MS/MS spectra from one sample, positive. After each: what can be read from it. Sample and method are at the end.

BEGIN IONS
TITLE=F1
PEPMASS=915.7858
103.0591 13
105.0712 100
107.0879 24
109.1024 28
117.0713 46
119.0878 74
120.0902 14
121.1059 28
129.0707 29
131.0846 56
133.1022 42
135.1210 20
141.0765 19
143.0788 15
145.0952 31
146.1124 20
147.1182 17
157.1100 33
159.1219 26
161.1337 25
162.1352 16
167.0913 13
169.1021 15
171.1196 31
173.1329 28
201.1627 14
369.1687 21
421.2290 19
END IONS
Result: Best ion formula, uncertain: C61H103O5+. Observed at 7.8 min.

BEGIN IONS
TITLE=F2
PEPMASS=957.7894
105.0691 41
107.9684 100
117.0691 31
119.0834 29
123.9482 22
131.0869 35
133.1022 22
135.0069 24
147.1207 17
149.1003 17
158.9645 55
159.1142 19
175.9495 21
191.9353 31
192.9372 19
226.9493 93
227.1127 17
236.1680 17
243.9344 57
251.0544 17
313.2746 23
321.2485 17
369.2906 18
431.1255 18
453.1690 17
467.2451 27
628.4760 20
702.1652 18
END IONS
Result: Best ion formula, uncertain: C63H105O6+. This scan alone may not settle the call. Much of the strong signal is not assigned to this ion. Observed at 8.8 min.

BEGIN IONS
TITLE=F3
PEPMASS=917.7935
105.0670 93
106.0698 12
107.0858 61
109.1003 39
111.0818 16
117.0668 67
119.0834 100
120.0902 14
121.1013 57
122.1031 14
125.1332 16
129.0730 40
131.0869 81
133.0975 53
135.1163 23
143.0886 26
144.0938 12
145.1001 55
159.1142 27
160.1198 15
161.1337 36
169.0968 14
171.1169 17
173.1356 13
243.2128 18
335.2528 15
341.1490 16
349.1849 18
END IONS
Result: Best ion formula, uncertain: C61H105O5+. Much of the strong signal is not assigned to this ion. Observed at 7.0 min.

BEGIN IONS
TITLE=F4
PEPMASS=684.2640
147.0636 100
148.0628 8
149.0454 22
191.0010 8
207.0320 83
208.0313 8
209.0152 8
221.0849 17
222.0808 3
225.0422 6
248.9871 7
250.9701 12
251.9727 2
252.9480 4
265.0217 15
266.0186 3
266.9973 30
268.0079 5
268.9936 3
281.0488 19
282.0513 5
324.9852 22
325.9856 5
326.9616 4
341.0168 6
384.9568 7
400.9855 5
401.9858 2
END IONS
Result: Likely siloxane background ion. Observed at 8.4 min.

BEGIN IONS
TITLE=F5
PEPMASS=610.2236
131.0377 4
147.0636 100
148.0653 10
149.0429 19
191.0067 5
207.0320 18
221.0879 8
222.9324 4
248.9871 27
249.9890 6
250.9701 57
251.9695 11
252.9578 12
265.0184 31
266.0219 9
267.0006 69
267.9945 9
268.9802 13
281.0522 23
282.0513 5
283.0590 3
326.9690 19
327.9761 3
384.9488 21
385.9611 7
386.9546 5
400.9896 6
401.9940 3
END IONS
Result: Likely siloxane background ion. This scan alone may not settle the call. Observed at 7.2 min.

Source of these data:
Organism: Gambierdiscus balechii
Study design: Three Gambierdiscus strains from the Philippines were compared for secondary metabolite diversity and 44-methylgambierone production using untargeted UPLC-MS/MS and molecular networking. The design compares two species and strains, with culture replicates injected in DDA mode.
Material: dinoflagellate cell extract
Method: DDA UPLC-HRMS/MS
Strain: GtoxSAM092414
Data set: Global mass spectrometric analysis reveals chemical diversity of secondary metabolites and 44-methylgambierone production in Philippine Gambierdiscus strains
MassIVE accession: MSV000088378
